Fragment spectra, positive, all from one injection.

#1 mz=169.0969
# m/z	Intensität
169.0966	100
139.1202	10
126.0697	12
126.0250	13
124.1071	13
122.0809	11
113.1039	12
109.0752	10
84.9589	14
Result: Best ion formula, uncertain: C8H13N2O2+. A better scan would help confirm this. Retention 255 s.

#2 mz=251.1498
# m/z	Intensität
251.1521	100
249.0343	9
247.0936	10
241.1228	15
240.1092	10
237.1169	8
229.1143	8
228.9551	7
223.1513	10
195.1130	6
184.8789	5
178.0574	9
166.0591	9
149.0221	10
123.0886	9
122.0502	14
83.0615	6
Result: Best ion formula, uncertain: C12H19N4O2+. A better scan would help confirm this. Retention 255 s.

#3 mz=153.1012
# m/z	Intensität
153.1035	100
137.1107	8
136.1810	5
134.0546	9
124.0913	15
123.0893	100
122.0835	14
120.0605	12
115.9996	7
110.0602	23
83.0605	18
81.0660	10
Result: Composition C8H13N2O+; not identified further. A better scan would help confirm this. Retention 256 s.

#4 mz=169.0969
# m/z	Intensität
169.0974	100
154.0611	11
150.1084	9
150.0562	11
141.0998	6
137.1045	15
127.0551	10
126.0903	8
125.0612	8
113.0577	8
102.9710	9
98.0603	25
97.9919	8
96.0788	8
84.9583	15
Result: Best ion formula, uncertain: C8H13N2O2+. Retention 256 s.

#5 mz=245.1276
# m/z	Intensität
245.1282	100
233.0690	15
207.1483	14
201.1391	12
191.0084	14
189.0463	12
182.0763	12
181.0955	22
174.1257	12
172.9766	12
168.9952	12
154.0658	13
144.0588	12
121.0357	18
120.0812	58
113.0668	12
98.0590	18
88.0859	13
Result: Composition C14H17N2O2+; not identified further. A better scan would help confirm this. Retention 258 s.

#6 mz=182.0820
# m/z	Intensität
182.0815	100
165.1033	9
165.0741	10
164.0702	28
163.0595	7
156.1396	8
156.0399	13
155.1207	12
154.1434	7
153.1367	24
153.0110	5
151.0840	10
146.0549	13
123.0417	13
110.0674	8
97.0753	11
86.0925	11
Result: Best ion formula, uncertain: C9H12NO3+. Retention 259 s.

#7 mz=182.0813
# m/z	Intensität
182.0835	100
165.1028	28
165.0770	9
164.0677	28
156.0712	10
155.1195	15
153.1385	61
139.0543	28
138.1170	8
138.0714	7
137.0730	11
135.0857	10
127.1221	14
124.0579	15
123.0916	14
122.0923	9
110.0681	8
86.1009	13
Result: Unknown. Retention 263 s.

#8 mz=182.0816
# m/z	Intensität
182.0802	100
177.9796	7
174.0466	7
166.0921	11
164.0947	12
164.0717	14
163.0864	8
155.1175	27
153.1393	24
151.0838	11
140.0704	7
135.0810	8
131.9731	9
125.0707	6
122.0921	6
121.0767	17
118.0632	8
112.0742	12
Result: Best ion formula, uncertain: C9H12NO3+. A better scan would help confirm this. Retention 263 s.

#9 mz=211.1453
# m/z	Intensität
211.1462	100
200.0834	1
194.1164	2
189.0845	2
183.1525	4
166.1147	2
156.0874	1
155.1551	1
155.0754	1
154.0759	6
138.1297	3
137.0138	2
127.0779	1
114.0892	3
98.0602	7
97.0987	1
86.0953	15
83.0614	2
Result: By mass alone: 155.1551 C9H19N2+, 83.0614 C4H7N2+. Retention 264 s.

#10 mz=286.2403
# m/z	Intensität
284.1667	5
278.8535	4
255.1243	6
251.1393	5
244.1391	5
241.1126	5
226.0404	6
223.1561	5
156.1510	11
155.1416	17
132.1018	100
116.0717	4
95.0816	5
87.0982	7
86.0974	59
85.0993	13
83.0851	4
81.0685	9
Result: C16H32NO3+; most likely C16H31NO3 as [M+H]+. No structure assigned. A better scan would help confirm this. Confidence 0.79. Retention 266 s.
Peak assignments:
  155.1416 C10H19O+ loss of C6H13NO2
  132.1018 C6H14NO2+ loss of C10H18O
  116.0717 C5H10NO2+ loss of C11H22O
  86.0974 C5H12N+
  85.0993 C6H13+
  83.0851 C6H11+
  81.0685 C6H9+
Ranked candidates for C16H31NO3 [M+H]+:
  Leu-C10:0, CCCCCCCCCC(=O)NC(CC(C)C)C(=O)O, p=0.15
  2-(decanoylamino)-3-methylpentanoic acid, CCCCCCCCCC(=O)NC(C(=O)O)C(C)CC (in silico), p=0.03
  other, p=0.82

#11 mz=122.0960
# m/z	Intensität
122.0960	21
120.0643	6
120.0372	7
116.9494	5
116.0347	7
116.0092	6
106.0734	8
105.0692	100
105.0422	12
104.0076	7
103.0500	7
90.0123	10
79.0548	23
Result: Composition C8H12N+; not identified further. Class: Benzene and substituted derivatives. A better scan would help confirm this. Confidence 0.98. Retention 266 s.
Peak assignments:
  122.0960 precursor
  105.0692 C8H9+ loss of NH3
  79.0548 C6H7+ loss of C2H5N

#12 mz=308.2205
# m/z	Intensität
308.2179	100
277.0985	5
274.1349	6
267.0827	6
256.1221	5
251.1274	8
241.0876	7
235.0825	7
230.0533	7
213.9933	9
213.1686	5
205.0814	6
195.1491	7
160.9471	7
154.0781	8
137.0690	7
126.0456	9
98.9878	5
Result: Composition C16H31NNaO3+; not identified further. Another ion of the same compound would help confirm this. Retention 267 s.

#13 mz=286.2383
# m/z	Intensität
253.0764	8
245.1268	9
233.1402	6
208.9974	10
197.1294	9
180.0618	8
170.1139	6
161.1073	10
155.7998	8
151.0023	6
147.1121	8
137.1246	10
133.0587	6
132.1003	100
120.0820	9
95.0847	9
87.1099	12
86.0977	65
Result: [M+H]+ of C16H31NO3; a weak lead is Leu-C10:0, CCCCCCCCCC(=O)NC(CC(C)C)C(=O)O or something close to it. Class: Carboxylic acids and derivatives. Confidence 0.56. Retention 268 s.
Peak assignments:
  132.1003 C6H14NO2+ loss of C10H18O
  120.0820 C8H10N+ loss of C8H22O3
  95.0847 C7H11+ loss of C9H21NO3
  86.0977 C5H12N+
Ranked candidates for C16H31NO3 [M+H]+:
  Leu-C10:0, CCCCCCCCCC(=O)NC(CC(C)C)C(=O)O, p=0.56
  2-(decanoylamino)hexanoic acid, CCCCCCCCCC(=O)NC(CCCC)C(=O)O, p=0.17
  2-(decanoylamino)-3-methylpentanoic acid, CCCCCCCCCC(=O)NC(C(=O)O)C(C)CC (in silico), p=0.03
  other, p=0.24

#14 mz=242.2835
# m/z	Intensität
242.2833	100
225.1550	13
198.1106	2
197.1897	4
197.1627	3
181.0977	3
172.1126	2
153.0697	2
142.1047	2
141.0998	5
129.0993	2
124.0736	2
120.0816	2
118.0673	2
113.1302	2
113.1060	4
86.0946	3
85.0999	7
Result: Best ion formula, uncertain: C16H36N+. Retention 269 s.

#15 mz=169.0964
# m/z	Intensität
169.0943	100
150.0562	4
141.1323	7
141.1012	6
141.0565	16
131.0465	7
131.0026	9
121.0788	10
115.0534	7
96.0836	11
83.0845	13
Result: Mass differences fit CO to 141.1012. By mass alone: 83.0845 C6H11+. Retention 270 s.

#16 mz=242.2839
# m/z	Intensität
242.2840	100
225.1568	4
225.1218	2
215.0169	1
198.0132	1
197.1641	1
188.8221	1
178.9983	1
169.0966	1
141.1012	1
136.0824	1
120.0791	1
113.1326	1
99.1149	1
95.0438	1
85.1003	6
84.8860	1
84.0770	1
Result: Composition C16H36N+; not identified further. Retention 272 s.

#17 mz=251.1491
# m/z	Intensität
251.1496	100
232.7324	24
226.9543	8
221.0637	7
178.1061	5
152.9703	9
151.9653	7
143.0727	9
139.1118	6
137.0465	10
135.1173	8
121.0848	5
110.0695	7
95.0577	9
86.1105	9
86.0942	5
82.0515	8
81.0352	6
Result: Best ion formula, uncertain: C12H19N4O2+. A better scan would help confirm this. Retention 285 s.

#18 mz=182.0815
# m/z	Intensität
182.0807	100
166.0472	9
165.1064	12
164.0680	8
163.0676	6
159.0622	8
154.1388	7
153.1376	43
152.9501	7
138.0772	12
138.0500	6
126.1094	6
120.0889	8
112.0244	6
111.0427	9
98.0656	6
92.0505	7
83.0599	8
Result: Best ion formula, uncertain: C9H12NO3+. A better scan would help confirm this. Retention 287 s.

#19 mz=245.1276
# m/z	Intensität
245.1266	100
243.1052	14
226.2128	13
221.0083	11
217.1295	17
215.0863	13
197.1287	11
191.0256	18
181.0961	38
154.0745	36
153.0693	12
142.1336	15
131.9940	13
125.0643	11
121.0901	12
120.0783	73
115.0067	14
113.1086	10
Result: Composition C14H17N2O2+; not identified further. A better scan would help confirm this. Retention 291 s.

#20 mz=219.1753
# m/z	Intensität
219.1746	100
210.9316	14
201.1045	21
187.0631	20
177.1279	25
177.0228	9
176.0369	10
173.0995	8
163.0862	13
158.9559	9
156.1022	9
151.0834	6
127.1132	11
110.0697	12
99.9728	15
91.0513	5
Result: Best ion formula, uncertain: C15H23O+. A better scan would help confirm this. Retention 292 s.

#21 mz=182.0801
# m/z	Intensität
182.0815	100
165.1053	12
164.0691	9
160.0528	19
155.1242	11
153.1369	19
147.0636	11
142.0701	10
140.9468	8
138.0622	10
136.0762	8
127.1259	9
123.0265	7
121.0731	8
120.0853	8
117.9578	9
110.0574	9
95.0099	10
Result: Best ion formula, uncertain: C9H12NO3+. A better scan would help confirm this. Retention 294 s.

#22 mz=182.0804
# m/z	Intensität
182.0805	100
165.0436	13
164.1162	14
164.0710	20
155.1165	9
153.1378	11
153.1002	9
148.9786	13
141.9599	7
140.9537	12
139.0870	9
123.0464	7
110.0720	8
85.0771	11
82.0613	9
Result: Best ion formula, uncertain: C9H12NO3+. A better scan would help confirm this. Retention 295 s.

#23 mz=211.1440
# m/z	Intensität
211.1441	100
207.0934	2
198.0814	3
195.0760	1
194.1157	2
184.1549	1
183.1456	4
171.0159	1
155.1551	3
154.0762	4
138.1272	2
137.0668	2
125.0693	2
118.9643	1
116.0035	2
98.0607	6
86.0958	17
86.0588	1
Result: [M+H]+ of C11H18N2O2; a weak lead is Cyclo(proline-leucine), CC(C)CC1NC(=O)C2CCCN2C1=O or something close to it. Class: Carboxylic acids and derivatives. Confidence 0.55. Retention 299 s.
Peak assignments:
  211.1441 precursor
  194.1157 C11H16NO2+ loss of NH3
  155.1551 C9H19N2+ loss of C2O2
  138.1272 C9H16N+ loss of C2H3NO2
  125.0693 C6H9N2O+ loss of C5H10O
  98.0607 C5H8NO+ loss of C6H11NO
  86.0958 C5H12N+ loss of C6H7NO2
  86.0588 C4H8NO+ loss of C7H11NO
Ranked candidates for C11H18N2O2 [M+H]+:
  Cyclo(proline-leucine), CC(C)CC1NC(=O)C2CCCN2C1=O, p=0.34
  CCCCC1NC(=O)C2CCCN2C1=O, p=0.08
  other, p=0.58

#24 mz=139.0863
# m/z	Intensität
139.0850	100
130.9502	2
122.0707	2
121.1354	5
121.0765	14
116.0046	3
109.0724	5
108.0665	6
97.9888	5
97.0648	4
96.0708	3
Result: C7H11N2O+; most likely C7H10N2O as [M+H]+. No structure assigned. Retention 300 s.

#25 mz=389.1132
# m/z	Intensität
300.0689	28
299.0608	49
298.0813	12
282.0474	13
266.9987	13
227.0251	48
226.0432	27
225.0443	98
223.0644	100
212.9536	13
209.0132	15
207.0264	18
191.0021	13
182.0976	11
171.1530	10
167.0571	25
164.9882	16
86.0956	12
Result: Best ion formula, uncertain: C22H17N2O5+. Confidence 0.69. Retention 307 s.
Peak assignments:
  207.0264 C10H7O5+ loss of C12H10N2
  182.0976 C13H12N+

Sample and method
Sample origin: Staphylococcus haemolyticus
Instrument: maXis 4G
Medium: tryptic soy broth
Material: culture supernatant
Extract: solid-phase extraction, methanol eluate
Project: AMG Bloom Attack
Accession: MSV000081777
